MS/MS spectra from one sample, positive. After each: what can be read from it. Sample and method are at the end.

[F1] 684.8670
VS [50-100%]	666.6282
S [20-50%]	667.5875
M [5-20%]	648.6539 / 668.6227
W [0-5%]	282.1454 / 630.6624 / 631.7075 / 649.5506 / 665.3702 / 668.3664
Likely inorganic or metal-containing ion. Estimated probability 0.65. tR 12.0 min.

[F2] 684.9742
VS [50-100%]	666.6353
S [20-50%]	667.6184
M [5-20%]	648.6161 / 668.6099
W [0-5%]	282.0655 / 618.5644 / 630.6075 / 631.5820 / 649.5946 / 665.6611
Likely inorganic or metal-containing ion. Estimated probability 0.65. tR 17.2 min.

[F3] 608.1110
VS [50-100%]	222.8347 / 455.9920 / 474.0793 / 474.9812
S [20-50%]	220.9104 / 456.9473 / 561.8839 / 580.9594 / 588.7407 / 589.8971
Likely inorganic or metal-containing ion. Estimated probability 0.65. tR 4.0 min.

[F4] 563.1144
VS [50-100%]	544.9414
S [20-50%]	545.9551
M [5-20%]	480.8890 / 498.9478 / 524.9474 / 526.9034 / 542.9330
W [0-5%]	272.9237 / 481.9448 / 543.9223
Likely inorganic or metal-containing ion. Estimated probability 0.65. tR 7.3 min.

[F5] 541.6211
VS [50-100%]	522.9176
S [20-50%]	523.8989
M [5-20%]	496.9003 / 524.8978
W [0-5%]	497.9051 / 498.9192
Likely inorganic or metal-containing ion. Estimated probability 0.65. tR 7.1 min.

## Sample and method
Organism: Fungi
MS platform: amaZon X
Preparation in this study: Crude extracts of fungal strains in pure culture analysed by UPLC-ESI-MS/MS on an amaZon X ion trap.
Material: crude extract of pure fungal culture
Method: UPLC-ESI-MS/MS, amaZon X
Setting: root endosphere isolate
Study: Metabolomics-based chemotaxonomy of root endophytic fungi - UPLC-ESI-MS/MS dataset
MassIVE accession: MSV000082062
